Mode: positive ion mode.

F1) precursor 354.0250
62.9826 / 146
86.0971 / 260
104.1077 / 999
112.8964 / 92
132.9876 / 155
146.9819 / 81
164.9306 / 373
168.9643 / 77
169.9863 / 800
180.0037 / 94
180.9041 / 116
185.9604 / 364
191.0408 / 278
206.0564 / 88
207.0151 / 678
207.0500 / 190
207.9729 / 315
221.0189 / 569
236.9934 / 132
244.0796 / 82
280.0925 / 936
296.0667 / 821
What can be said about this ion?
Low-mass fragments fit 104.1077 C5H14NO+, 86.0971 C5H12N+. Possible markers: 104.1077 (choline), 86.0971 (leucine or isoleucine immonium). RT 0.3 min.

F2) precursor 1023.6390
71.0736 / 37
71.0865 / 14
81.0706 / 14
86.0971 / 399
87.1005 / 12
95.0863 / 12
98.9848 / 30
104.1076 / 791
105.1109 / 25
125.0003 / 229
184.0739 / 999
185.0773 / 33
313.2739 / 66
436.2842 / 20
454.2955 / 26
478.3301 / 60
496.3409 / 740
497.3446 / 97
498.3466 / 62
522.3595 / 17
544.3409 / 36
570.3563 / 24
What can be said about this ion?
Low-mass fragments fit 104.1076 C5H14NO+, 86.0971 C5H12N+. Possible markers: 104.1076 (choline). RT 2.9 min.

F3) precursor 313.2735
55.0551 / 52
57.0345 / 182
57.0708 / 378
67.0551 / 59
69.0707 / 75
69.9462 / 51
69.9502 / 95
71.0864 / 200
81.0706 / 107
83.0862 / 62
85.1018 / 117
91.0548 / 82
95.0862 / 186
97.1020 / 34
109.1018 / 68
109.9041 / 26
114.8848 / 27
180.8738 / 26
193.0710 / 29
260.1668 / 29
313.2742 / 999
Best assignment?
Probably MG 16:0, C19H38O4, as [M+H-H2O]+. Estimated probability 0.89. RT 4.8 min.
Peak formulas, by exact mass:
55.0551: C4H7+
57.0345: C3H5O+
57.0708: C4H9+
67.0551: C5H7+
69.0707: C5H9+
71.0864: C5H11+
81.0706: C6H9+
83.0862: C6H11+
85.1018: C6H13+
91.0548: C7H7+
95.0862: C7H11+
97.1020: C7H13+
109.1018: C8H13+
313.2742: C19H37O3+ precursor

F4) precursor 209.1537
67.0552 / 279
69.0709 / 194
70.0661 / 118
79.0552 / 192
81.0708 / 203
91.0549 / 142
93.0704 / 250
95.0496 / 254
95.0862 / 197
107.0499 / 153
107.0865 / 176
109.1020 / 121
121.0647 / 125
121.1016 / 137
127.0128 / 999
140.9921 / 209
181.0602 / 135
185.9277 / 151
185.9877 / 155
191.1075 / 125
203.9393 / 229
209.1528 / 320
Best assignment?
Low-mass fragments fit 121.1016 C9H13+, 109.1020 C8H13+, 107.0865 C8H11+, 107.0499 C7H7O+, 95.0862 C7H11+, 95.0496 C6H7O+, 93.0704 C7H9+, 91.0549 C7H7+, 81.0708 C6H9+, 79.0552 C6H7+, 69.0709 C5H9+, 67.0552 C5H7+. RT 1.7 min.

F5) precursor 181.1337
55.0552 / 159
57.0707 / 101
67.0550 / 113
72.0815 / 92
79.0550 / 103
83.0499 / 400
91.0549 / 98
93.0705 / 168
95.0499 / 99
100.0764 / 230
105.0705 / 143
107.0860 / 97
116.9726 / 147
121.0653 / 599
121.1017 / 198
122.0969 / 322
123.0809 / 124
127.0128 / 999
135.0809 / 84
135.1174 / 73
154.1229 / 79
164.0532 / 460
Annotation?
Ion C10H17N2O+, likely [M+H]+ of C10H16N2O; structure open. Estimated probability 0.88. RT 2.5 min.
Peak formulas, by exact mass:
55.0552: C4H7+ (loss of C6H10N2O)
57.0707: C4H9+ (loss of C6H8N2O)
67.0550: C5H7+ (loss of C5H10N2O)
72.0815: C4H10N+ (loss of C6H7NO)
79.0550: C6H7+ (loss of C4H10N2O)
83.0499: C5H7O+ (loss of C5H10N2)
91.0549: C7H7+ (loss of C3H10N2O)
93.0705: C7H9+ (loss of C3H8N2O)
95.0499: C6H7O+ (loss of C4H10N2)
100.0764: C5H10NO+ (loss of C5H7N)
105.0705: C8H9+ (loss of C2H8N2O)
107.0860: C8H11+ (loss of C2H6N2O)
121.0653: C8H9O+ (loss of C2H8N2)
121.1017: C9H13+ (loss of CH4N2O)
122.0969: C8H12N+ (loss of C2H5NO)
123.0809: C8H11O+ (loss of C2H6N2)
135.0809: C9H11O+ (loss of CH6N2)
154.1229: C9H16NO+ (loss of HCN)

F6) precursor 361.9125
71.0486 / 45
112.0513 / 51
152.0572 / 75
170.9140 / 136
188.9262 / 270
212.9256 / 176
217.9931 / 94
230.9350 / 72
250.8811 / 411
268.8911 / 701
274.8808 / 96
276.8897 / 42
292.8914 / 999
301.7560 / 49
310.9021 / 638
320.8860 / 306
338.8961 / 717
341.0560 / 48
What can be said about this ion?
Likely inorganic or metal-containing ion. Estimated probability 0.80. RT 1.5 min.

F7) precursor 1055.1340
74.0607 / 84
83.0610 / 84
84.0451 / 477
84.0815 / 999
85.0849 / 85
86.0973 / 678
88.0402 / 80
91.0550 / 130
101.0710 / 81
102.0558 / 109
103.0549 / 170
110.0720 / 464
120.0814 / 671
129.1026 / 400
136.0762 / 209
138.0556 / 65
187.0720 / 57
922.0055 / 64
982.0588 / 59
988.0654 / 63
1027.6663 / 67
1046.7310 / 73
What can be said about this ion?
Low-mass fragments fit 138.0556 C7H8NO2+, 120.0814 C8H10N+, 110.0720 C5H8N3+, 103.0549 C8H7+, 102.0558 C4H8NO2+, 101.0710 C4H9N2O+, 91.0550 C7H7+, 88.0402 C3H6NO2+, 86.0973 C5H12N+, 84.0815 C5H10N+, 84.0451 C4H6NO+, 83.0610 C4H7N2+, 74.0607 C3H8NO+. Possible markers: 120.0814 (phenylalanine immonium), 110.0720 (histidine immonium), 86.0973 (leucine or isoleucine immonium). RT 6.0 min.

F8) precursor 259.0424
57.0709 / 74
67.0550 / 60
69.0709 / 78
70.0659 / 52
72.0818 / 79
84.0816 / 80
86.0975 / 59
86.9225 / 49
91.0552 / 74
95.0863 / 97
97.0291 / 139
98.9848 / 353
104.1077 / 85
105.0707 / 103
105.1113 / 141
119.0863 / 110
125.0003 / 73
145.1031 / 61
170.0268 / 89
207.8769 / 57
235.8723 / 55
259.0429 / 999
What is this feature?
Low-mass fragments fit 105.0707 C8H9+, 97.0291 C5H5O2+, 91.0552 C7H7+, 57.0709 C4H9+. Possible markers: 91.0552 (benzyl or tropylium). RT 0.7 min.

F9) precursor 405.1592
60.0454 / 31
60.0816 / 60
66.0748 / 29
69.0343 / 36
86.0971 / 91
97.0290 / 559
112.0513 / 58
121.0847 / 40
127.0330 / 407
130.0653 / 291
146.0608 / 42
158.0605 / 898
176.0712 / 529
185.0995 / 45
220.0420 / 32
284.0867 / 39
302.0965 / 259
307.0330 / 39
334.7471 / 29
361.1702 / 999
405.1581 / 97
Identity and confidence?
Formula candidates: C19H25N4O4S+ (93% of fragment height). The first would be C19H24N4O4S as [M+H]+. Assuming C19H25N4O4S+: fragment formulas: 361.1702 C18H25N4O2S+, 302.0965 C15H16N3O2S+, 176.0712 C10H10NO2+, 158.0605 C10H8NO+, 146.0608 C9H8NO+, 130.0653 C9H8N+, 127.0330 C5H7N2S+, 112.0513 C4H6N3O+, 97.0290 C5H5O2+, 86.0971 C5H12N+, 60.0816 C3H10N+. RT 0.6 min.

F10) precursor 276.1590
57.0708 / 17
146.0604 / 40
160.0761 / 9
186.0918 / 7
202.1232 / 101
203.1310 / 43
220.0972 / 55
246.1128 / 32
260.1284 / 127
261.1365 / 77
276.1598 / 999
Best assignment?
Ion C16H22NO3+, likely [M+H]+ of C16H21NO3; structure open. Estimated probability 0.95. RT 3.0 min.
Peak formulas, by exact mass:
57.0708: C4H9+
146.0604: C9H8NO+ (loss of C7H14O2)
160.0761: C10H10NO+ (loss of C6H12O2)
186.0918: C12H12NO+ (loss of C4H10O2)
202.1232: C13H16NO+ (loss of C3H6O2)
203.1310: C13H17NO+•
220.0972: C12H14NO3+ (loss of C4H8)
261.1365: C15H19NO3+•
276.1598: C16H22NO3+ precursor

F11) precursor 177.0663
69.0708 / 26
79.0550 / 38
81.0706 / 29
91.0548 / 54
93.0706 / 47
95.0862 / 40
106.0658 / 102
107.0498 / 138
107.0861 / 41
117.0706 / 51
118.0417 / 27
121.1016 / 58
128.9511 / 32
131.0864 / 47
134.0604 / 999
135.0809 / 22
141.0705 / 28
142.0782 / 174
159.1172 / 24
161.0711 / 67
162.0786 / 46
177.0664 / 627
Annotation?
[M+H]+ of C9H8N2O2; best candidate, uncertain: Pemoline, NC1=NC(=O)C(c2ccccc2)O1. Estimated probability 0.53. RT 2.4 min.
Peak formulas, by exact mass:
91.0548: C7H7+ (loss of C2H2N2O2)
93.0706: C7H9+ (loss of C2N2O2)
106.0658: C7H8N+ (loss of C2HNO2)
107.0498: C7H7O+ (loss of C2H2N2O)
134.0604: C8H8NO+ (loss of HNCO)
177.0664: C9H9N2O2+ precursor
Ranked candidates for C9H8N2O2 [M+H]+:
Pemoline, NC1=NC(=O)C(c2ccccc2)O1: 0.53
something else: 0.47

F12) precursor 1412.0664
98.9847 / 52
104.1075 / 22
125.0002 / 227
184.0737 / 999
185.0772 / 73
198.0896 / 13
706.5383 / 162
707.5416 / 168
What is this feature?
Tentative composition C76H153N2O16P2+. Estimated probability 0.51. RT 3.8 min.
Peak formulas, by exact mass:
98.9847: H4O4P+
125.0002: C2H6O4P+
184.0737: C5H15NO4P+

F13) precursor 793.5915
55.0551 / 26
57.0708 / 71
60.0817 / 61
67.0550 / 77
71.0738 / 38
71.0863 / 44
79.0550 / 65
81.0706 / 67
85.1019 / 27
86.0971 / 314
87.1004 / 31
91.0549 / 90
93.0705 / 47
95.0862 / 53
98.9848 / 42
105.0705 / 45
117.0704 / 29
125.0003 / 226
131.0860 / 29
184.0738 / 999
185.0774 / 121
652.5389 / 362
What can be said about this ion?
Low-mass fragments fit 95.0862 C7H11+, 91.0549 C7H7+, 86.0971 C5H12N+, 81.0706 C6H9+, 79.0550 C6H7+, 67.0550 C5H7+, 60.0817 C3H10N+, 57.0708 C4H9+. RT 4.0 min.

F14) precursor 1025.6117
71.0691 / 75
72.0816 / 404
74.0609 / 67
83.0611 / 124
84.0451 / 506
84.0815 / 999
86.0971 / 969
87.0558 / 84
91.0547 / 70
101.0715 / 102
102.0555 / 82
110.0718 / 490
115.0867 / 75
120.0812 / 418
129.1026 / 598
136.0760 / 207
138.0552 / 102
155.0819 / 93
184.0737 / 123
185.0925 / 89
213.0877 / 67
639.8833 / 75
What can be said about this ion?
Low-mass fragments fit 120.0812 C8H10N+, 115.0867 C5H11N2O+, 110.0718 C5H8N3+, 102.0555 C4H8NO2+, 101.0715 C4H9N2O+, 91.0547 C7H7+, 87.0558 C3H7N2O+, 86.0971 C5H12N+, 84.0815 C5H10N+, 84.0451 C4H6NO+, 83.0611 C4H7N2+, 74.0609 C3H8NO+, 72.0816 C4H10N+. Possible markers: 120.0812 (phenylalanine immonium), 110.0718 (histidine immonium), 84.0815 (lysine or pipecolate immonium). RT 2.6 min.

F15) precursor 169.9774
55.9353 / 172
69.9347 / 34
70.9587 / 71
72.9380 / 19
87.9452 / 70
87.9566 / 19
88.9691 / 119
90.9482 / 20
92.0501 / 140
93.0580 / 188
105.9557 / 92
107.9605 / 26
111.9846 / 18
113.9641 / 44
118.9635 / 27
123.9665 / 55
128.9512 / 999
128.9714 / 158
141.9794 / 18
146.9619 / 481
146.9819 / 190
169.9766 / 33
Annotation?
Likely inorganic or metal-containing ion. Estimated probability 0.80. RT 7.5 min.

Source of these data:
Organism: Mus musculus
Instrument: Q Exactive Plus
Method: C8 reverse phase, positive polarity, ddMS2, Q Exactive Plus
Treatment: uninfected control
Health: healthy
Latitude and longitude as deposited: 35.19 N, 97.44 W
Material: lung tissue
Extract: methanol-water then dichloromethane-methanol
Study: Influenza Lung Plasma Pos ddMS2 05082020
